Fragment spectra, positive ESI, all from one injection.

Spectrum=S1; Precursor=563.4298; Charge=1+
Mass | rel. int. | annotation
59.061 | 11.4 | 
73.038 | 6.6 | 
151.863 | 7.6 | 
278.213 | 7.8 | 
339.252 | 100.0 | C18H36NaO4+
340.257 | 9.2 | 
427.943 | 9.2 | 
563.430 | 99.9 | precursor
Result: C32H60NaO6+; most likely C32H60O6 as [M+Na]+. No structure assigned. This ion alone may not settle the call. It comes off at 218 s.

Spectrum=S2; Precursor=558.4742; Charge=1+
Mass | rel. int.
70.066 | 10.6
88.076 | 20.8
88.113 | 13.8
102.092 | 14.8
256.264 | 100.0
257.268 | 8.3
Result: Ion formula probably C32H64NO6+. This scan alone may not settle the call. It comes off at 219 s.

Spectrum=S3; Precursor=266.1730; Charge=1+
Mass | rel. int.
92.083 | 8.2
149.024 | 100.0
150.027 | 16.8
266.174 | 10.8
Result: Composition C13H25NNaO3+; not identified further. This ion alone may not settle the call. Much of the strong signal is not assigned to this ion. It comes off at 178 s.

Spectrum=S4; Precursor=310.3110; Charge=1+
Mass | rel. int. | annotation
55.055 | 11.7 | C4H7+
57.071 | 22.6 | C4H9+
59.050 | 34.3 | C3H7O+
69.071 | 27.5 | C5H9+
71.086 | 10.8 | C5H11+
81.071 | 6.3 | C6H9+
83.086 | 29.2 | C6H11+
86.061 | 4.2 | C4H8NO+
87.045 | 16.3 | 
93.071 | 5.0 | C7H9+
95.086 | 12.6 | C7H11+
97.065 | 6.2 | C6H9O+
97.102 | 27.2 | C7H13+
103.076 | 100.0 | 
109.102 | 4.7 | C8H13+
111.081 | 6.1 | C7H11O+
111.117 | 7.6 | C8H15+
121.102 | 12.2 | C9H13+
131.107 | 13.3 | 
139.112 | 4.5 | C9H15O+
163.148 | 5.5 | C12H19+
209.118 | 4.5 | 
237.112 | 4.4 | 
275.274 | 12.9 | C20H35+
293.284 | 7.1 | C20H37O+
310.311 | 60.9 | precursor
Result: Composition C20H40NO+; not identified further. Likely class: Fatty Acyls. It comes off at 217 s.

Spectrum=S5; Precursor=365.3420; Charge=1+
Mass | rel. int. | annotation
67.055 | 37.7 | C5H7+
81.071 | 10.4 | C6H9+
88.113 | 100.0 | 
109.102 | 95.7 | C8H13+
Result: Ion formula probably C24H45O2+. This ion alone may not settle the call. It comes off at 215 s.

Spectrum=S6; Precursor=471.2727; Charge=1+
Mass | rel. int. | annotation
57.071 | 12.7 | C4H9+
59.061 | 8.4 | 
82.937 | 5.3 | 
88.113 | 7.2 | 
89.922 | 5.8 | 
92.091 | 6.7 | 
105.034 | 31.1 | C7H5O+
127.112 | 8.4 | C8H15O+
184.895 | 5.8 | 
233.107 | 5.8 | 
305.174 | 13.3 | C16H26NaO4+
327.156 | 9.5 | 
349.234 | 7.4 | 
471.272 | 100.0 | precursor
Result: Ion formula probably C26H40NaO6+. This scan alone may not settle the call. It comes off at 194 s.
Candidates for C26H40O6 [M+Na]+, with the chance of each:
  2,3-di(octanoyloxy)propyl benzoate, CCCCCCCC(=O)OCC(COC(=O)c1ccccc1)OC(=O)CCCCCCC, p=0.18
  2,3-bis(2-ethylhexanoyloxy)propyl benzoate, CCCCC(CC)C(=O)OCC(COC(=O)c1ccccc1)OC(=O)C(CC)CCCC, p=0.05
  1,3-bis(2-ethylhexanoyloxy)propan-2-yl benzoate, CCCCC(CC)C(=O)OCC(COC(=O)C(CC)CCCC)OC(=O)c1ccccc1, p=0.04
  none of these, p=0.73

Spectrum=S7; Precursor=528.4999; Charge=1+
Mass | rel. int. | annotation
57.071 | 48.7 | C4H9+
59.061 | 100.0 | 
71.086 | 55.4 | C5H11+
85.102 | 38.9 | C6H13+
88.113 | 6.1 | 
101.061 | 21.0 | C5H9O2+
111.045 | 19.7 | C6H7O2+
129.055 | 27.4 | C6H9O3+
147.065 | 23.9 | C6H11O4+
311.259 | 23.3 | 
329.270 | 10.9 | C19H37O4+
511.471 | 4.4 | 
Result: C32H66NO4+; most likely C32H62O4 as [M+NH4]+. No structure assigned. Likely class: Fatty Acyls. It comes off at 217 s.
Candidates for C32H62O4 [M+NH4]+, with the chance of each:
  bis(11-methyldodecyl) hexanedioate, CC(C)CCCCCCCCCCOC(=O)CCCCC(=O)OCCCCCCCCCCC(C)C, p=0.16
  ditridecyl hexanedioate, CCCCCCCCCCCCCOC(=O)CCCCC(=O)OCCCCCCCCCCCCC, p=0.12
  none of these, p=0.72

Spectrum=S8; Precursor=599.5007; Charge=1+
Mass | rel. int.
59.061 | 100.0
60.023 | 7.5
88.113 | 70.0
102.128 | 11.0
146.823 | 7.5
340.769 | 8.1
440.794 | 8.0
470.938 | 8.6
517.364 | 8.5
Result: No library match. Ranked ion formulas (unconfirmed): C34H67N2O6+ 0.32. Fragments with one fitting formula: 102.128 C6H16N+, 88.113 C5H14N+, 59.061 C2H7N2+. It comes off at 219 s.

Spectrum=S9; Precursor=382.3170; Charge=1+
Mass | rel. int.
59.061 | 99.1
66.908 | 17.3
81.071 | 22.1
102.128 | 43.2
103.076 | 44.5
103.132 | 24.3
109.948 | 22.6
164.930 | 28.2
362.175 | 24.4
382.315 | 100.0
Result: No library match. No confident formula. Fragments with one fitting formula: 103.076 C5H11O2+, 102.128 C6H16N+, 59.061 C2H7N2+. It comes off at 182 s.

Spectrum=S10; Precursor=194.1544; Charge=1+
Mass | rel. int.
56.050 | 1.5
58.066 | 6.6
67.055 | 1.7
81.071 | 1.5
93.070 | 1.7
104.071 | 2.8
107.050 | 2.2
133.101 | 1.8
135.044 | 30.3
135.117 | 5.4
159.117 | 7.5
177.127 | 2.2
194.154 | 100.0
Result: C12H20NO+; most likely C12H19NO as [M+H]+. No structure assigned. It comes off at 216 s.

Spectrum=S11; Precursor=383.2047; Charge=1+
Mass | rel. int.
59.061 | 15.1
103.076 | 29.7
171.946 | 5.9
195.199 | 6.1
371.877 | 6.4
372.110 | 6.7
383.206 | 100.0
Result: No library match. No confident formula. Fragments with one fitting formula: 103.076 C5H11O2+, 59.061 C2H7N2+. It comes off at 208 s.

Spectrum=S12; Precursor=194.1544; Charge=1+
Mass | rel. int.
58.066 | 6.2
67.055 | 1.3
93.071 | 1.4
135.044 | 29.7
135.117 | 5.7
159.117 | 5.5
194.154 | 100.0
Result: C12H20NO+; most likely C12H19NO as [M+H]+. No structure assigned. It comes off at 186 s.

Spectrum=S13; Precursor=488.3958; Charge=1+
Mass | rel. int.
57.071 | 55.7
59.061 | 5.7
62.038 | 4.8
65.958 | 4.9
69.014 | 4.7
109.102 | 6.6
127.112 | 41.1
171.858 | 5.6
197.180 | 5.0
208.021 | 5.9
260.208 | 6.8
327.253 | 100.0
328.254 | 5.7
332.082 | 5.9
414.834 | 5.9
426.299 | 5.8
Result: Composition C27H54NO6+; not identified further. This scan alone may not settle the call. It comes off at 196 s.

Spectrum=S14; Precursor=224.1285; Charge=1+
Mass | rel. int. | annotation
58.066 | 10.6 | C3H8N+
60.082 | 7.1 | C3H10N+
62.915 | 4.5 | 
73.029 | 6.3 | C3H5O2+
79.055 | 11.0 | C6H7+
88.113 | 23.7 | C5H14N+
91.055 | 5.9 | C7H7+
93.071 | 41.4 | C7H9+
100.113 | 6.2 | C6H14N+
102.128 | 100.0 | 
106.913 | 5.9 | 
121.065 | 27.3 | C8H9O+
149.023 | 9.7 | 
150.962 | 6.3 | 
154.933 | 6.5 | 
165.055 | 37.1 | C9H9O3+
166.065 | 7.8 | 
183.092 | 12.1 | 
224.128 | 71.3 | precursor
Result: Composition C12H18NO3+; not identified further. It comes off at 199 s.

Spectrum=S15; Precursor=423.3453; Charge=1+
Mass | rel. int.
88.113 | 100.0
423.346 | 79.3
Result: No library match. No confident formula. Fragments with one fitting formula: 88.113 C5H14N+. It comes off at 215 s.

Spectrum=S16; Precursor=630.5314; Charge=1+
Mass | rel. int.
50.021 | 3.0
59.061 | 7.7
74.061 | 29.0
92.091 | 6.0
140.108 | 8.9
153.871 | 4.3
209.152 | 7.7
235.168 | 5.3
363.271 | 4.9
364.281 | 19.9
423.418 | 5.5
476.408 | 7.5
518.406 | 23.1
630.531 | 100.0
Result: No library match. No confident formula. Fragments with one fitting formula: 140.108 C8H14NO+, 74.061 C3H8NO+, 59.061 C2H7N2+. It comes off at 180 s.

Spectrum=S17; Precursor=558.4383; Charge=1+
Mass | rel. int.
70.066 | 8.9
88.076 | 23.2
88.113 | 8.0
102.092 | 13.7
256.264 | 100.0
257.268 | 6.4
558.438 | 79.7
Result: Ion formula probably C31H60NO7+. This scan alone may not settle the call. It comes off at 220 s.

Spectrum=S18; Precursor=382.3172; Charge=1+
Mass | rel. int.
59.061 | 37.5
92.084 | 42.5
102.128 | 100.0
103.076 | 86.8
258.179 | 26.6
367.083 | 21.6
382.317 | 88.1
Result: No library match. No confident formula. Fragments with one fitting formula: 103.076 C5H11O2+, 102.128 C6H16N+, 59.061 C2H7N2+. It comes off at 209 s.

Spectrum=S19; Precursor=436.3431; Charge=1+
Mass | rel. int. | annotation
57.071 | 4.5 | C4H9+
71.086 | 17.6 | C5H11+
149.024 | 100.0 | C8H5O3+
167.034 | 11.2 | C8H7O4+
Result: C26H46NO4+; most likely C26H42O4 as [M+NH4]+. No structure assigned. Likely class: Benzene and substituted derivatives. It comes off at 180 s.
Candidates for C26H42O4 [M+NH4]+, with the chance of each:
  Dinonyl phthalate, CCCCCCCCCOC(=O)c1ccccc1C(=O)OCCCCCCCCC, p=0.11
  Octyl decyl phthalate, CCCCCCCCCCOC(=O)c1ccccc1C(=O)OCCCCCCCC, p=0.05
  1-O-heptyl 2-O-undecyl benzene-1,2-dicarboxylate, CCCCCCCCCCCOC(=O)c1ccccc1C(=O)OCCCCCCC, p=0.04
  bis(2-ethylheptyl) benzene-1,2-dicarboxylate, CCCCCC(CC)COC(=O)c1ccccc1C(=O)OCC(CC)CCCCC, p=0.03
  none of these, p=0.77

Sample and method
Organism: Homo sapiens
Method: positive mode (ESI+)
Extract: chloroform/methanol (2:1)
Material: plasma
Project: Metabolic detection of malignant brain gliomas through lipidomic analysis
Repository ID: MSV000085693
